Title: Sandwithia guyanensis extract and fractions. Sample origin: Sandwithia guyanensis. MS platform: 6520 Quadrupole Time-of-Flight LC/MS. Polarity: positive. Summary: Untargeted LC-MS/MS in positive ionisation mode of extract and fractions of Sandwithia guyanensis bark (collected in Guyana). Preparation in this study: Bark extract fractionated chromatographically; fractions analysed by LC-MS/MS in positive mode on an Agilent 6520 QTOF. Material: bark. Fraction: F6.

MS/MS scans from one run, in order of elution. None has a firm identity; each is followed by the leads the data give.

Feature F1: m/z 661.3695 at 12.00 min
**large (10-100%)** 331.1899 [C20H27O4+], 313.1786 [C20H25O3+], 303.1962 [C19H27O3+], 295.1684 [C20H23O2+], 285.1840 [C19H25O2+], 267.1730, 201.0889, 187.0744, 151.0765, 151.0381 [C8H7O3+], 139.1125 [C9H15O+], 121.1008, 109.1004 [C8H13+], 95.0854 [C7H11+]
Call: Ion formula probably C40H53O8+. Confidence 0.81.

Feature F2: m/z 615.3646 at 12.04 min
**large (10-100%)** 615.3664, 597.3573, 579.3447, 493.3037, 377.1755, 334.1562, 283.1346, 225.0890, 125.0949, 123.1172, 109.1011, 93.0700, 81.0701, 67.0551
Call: Neutral losses: H2O to 597.3573, 2 H2O to 579.3447. Small ions: 123.1172 C9H15+, 109.1011 C8H13+, 93.0700 C7H9+, 81.0701 C6H9+.

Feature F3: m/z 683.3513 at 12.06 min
**large (10-100%)** 683.3575 [C40H52NaO8+ (precursor)], 655.3613 [C39H52NaO7+ (loss of CO)], 369.1671 [C20H26NaO5+], 353.1717 [C20H26NaO4+]
**small (0-10%)** 656.3685, 583.3060, 475.2114, 435.2947 [C22H43O8+], 371.1768, 331.2239 [C19H32NaO3+], 231.1404, 188.1165, 122.1051, 108.0411
Call: Ion formula probably C40H52NaO8+. This scan alone may not settle the call. Confidence 0.69.

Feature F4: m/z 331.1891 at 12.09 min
**large (10-100%)** 244.1128, 222.1017, 190.0618 [C11H10O3+•], 159.0802 [C11H11O+], 158.0703, 142.0781 [C11H10+•], 121.1005, 121.0659, 119.0868, 115.0530, 93.0697 [C7H9+], 69.0684, 57.0329 [C3H5O+], 55.0543 [C4H7+]
Call: C20H27O4+; most likely C20H26O4 as [M+H]+. No structure assigned. Confidence 0.78.

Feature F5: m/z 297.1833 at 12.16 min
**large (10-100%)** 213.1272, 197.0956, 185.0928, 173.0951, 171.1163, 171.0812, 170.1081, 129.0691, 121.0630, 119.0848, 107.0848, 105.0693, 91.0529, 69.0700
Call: Ion formula probably C20H25O2+.

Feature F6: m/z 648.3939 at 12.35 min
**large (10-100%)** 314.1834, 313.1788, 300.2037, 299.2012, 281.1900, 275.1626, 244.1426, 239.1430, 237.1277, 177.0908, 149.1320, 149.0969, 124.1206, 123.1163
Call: Small ions: 149.1320 C11H17+, 149.0969 C10H13O+, 123.1163 C9H15+.

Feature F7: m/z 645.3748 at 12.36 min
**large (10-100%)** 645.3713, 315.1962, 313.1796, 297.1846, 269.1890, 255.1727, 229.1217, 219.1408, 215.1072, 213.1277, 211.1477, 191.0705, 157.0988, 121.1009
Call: Unknown.

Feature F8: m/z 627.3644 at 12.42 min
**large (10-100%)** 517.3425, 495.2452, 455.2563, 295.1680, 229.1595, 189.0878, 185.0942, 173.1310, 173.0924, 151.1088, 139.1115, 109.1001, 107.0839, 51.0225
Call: Small ions: 173.0924 C7H13N2O3+, 51.0225 C4H3+.

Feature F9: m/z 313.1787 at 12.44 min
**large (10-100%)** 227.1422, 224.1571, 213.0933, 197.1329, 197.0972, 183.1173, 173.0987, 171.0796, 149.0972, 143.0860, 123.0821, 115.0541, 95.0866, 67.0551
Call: The ion is C20H25O3+.

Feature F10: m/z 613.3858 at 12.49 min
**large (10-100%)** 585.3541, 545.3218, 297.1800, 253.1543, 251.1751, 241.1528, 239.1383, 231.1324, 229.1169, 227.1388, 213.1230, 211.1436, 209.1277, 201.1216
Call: Unknown.

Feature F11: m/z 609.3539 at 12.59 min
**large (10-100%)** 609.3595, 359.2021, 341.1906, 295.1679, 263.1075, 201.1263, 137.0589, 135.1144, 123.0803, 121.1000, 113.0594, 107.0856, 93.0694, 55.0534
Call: Small ions: 123.0803 C8H11O+, 107.0856 C8H11+, 93.0694 C7H9+.

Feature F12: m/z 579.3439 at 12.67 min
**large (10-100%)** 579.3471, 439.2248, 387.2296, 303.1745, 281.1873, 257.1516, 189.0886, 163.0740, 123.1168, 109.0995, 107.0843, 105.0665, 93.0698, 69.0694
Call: Small ions: 123.1168 C9H15+, 93.0698 C7H9+, 69.0694 C5H9+.

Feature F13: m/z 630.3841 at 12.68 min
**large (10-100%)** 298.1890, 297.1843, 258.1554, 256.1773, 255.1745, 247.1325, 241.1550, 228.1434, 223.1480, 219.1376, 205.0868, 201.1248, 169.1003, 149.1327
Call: Ion formula probably C40H53O6+. The selected precursor is its M+1 isotope peak.

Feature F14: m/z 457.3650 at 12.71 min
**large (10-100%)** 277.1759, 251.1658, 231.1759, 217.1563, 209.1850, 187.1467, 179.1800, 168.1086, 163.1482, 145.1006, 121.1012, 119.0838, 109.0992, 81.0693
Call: The ion is C30H49O3+.

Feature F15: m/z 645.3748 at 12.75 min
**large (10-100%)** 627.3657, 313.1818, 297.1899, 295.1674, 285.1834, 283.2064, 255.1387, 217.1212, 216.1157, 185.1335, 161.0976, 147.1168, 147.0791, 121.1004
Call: Neutral losses: H2O to 627.3657. Small ions: 147.1168 C11H15+.

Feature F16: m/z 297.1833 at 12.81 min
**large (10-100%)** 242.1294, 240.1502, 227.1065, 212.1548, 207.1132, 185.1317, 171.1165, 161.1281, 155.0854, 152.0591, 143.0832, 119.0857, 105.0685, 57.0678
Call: Ion formula probably C20H25O2+. Much of the strong signal is not assigned to this ion.

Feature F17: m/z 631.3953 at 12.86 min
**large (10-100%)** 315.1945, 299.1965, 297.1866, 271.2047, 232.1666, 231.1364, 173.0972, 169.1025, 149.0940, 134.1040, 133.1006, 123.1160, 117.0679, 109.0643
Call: Small ions: 133.1006 C10H13+.

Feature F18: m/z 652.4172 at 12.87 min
**large (10-100%)** 319.1897 [C19H27O4+], 301.1792 [C19H25O3+], 287.1645 [C18H23O3+], 269.1528 [C18H21O2+], 249.1124 [C14H17O4+], 227.1068 [C15H15O2+], 191.1061 [C12H15O2+], 189.0903 [C12H13O2+], 185.0952 [C13H13O+], 177.0909 [C11H13O2+], 163.0746 [C10H11O2+], 137.0597 [C8H9O2+], 129.0916 [C7H13O2+], 115.0754 [C6H11O2+]
Call: Ion formula probably C39H58NO7+. Confidence 0.51.

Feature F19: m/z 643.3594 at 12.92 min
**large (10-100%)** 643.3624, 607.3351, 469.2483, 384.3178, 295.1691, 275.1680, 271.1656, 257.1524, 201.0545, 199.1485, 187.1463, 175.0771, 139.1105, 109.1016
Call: Small ions: 109.1016 C8H13+.

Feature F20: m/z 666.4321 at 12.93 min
**large (10-100%)** 317.2097, 299.1975, 297.1842 [C20H25O2+], 281.1910 [C20H25O+], 259.1689 [C17H23O2+], 255.1745 [C18H23O+], 247.1327 [C15H19O3+], 209.1335 [C16H17+], 205.0869 [C12H13O3+], 199.1136, 191.1062 [C12H15O2+], 163.0742, 147.1158, 69.0691 [C5H9+]
Call: Ion formula probably C40H60NO7+. This scan alone may not settle the call. Confidence 0.68.

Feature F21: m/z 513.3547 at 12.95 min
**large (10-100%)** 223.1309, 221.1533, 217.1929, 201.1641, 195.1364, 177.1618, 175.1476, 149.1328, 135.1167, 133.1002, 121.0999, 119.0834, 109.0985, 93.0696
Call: Small ions: 149.1328 C11H17+, 135.1167 C10H15+, 93.0696 C7H9+.

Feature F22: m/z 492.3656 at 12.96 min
**large (10-100%)** 275.2739 [C20H35+], 243.1746 [C17H23O+], 163.1454, 149.1334 [C11H17+], 137.0597 [C8H9O2+], 135.1154, 135.0441 [C8H7O2+], 123.1146, 95.0853 [C7H11+], 83.0853 [C6H11+], 81.0694 [C6H9+], 71.0857 [C5H11+], 69.0697 [C5H9+], 57.0702 [C4H9+]
Call: Ion formula probably C29H50NO5+. Confidence 0.57.
Candidates for C29H46O5 [M+NH4]+, with the chance of each: CC(=O)OC1CCC2(C)C3CCC4(C)C(C(C)CCCC(C)C)CCC4C3CC(=O)OC23OC13: 12%; COC(=O)C1CC2C3CCC(C(C)CCCC(C)C)C3(C)CCC2C2(C)CCC(=O)OC3OC312: 3%; other: 85%

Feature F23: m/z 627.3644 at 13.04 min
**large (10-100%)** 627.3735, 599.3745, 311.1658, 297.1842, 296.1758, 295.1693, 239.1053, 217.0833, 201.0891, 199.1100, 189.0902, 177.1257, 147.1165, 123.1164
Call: Neutral losses: CO to 599.3745. Small ions: 147.1165 C11H15+, 123.1164 C9H15+.

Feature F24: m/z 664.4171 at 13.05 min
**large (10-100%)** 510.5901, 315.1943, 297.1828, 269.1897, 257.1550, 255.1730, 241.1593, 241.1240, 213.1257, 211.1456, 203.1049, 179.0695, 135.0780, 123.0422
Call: No annotation.

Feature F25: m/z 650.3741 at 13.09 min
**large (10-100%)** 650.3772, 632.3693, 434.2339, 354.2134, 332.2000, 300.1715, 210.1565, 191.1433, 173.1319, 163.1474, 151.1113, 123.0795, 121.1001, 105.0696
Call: Small ions: 173.1319 C13H17+, 105.0696 C8H9+.

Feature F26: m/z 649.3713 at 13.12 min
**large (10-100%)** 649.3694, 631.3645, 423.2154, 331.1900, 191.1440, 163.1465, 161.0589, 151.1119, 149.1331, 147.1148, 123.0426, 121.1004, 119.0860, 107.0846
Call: Neutral losses: H2O to 631.3645. Small ions: 151.1119 C10H15O+, 149.1331 C11H17+, 119.0860 C9H11+.

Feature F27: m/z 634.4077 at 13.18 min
**large (10-100%)** 599.3704, 581.3625 [C39H49O4+ (loss of 2 H2O + NH3)], 445.2361 [C29H33O4+], 427.2238, 399.2289, 328.1450 [C23H20O2+•], 265.1209, 227.1424 [C16H19O+], 173.0955 [C12H13O+], 151.1111 [C10H15O+], 121.1014, 110.0678, 95.0847 [C7H11+], 67.0547 [C5H7+]
Call: Ion formula probably C39H56NO6+. Confidence 0.54.

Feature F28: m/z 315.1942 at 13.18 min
**large (10-100%)** 187.1123 [C13H15O+], 175.1129, 137.0963 [C9H13O+], 123.0435 [C7H7O2+], 119.0860 [C9H11+], 109.1004 [C8H13+], 105.0704 [C8H9+], 95.0859 [C7H11+], 91.0538 [C7H7+], 81.0706 [C6H9+], 79.0550 [C6H7+], 69.0703 [C5H9+], 67.0547 [C5H7+], 55.0553
Call: C20H27O3+; most likely C20H26O3 as [M+H]+. No structure assigned. Confidence 0.84.
Candidates for C20H26O3 [M+H]+, with the chance of each: 4-Oxoretinoic acid, CC(C=CC1=C(C)C(=O)CCC1(C)C)=CC=CC(C)=CC(=O)O: 45%; other: 55%

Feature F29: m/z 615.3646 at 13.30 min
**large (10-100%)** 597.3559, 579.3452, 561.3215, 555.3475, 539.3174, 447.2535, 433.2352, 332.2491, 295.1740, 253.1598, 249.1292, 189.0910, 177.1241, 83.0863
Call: Neutral losses: H2O to 597.3559, 2 H2O to 579.3452, C2H4O2 to 555.3475. Small ions: 83.0863 C6H11+.
